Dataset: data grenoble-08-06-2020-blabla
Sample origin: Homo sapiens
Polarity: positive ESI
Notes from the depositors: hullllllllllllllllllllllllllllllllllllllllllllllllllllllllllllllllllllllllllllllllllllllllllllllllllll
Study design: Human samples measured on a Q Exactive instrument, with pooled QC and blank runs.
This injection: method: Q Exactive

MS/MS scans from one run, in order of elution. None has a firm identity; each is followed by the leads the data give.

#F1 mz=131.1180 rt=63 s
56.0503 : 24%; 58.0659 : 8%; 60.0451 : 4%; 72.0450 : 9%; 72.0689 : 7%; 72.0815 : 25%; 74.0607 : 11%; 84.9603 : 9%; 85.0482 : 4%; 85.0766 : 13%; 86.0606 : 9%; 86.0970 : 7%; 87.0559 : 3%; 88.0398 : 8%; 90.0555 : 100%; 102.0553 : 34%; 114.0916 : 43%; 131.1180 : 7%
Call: Ion C6H15N2O+, likely [M+H]+ of C6H14N2O; structure open.

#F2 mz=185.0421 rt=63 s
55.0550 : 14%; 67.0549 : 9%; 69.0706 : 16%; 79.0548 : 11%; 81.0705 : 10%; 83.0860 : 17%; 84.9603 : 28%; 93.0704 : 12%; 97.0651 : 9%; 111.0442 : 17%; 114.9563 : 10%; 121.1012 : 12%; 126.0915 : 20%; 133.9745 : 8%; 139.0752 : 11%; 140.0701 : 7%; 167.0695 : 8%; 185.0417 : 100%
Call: Fragments with one fitting formula: 55.0550 C4H7+.

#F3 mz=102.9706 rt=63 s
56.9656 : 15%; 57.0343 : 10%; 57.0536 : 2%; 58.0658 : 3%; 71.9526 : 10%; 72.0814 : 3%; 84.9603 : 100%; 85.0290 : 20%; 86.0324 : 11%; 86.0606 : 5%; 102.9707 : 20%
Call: Mass differences fit H2O to 84.9603, CH2O2 to 56.9656.
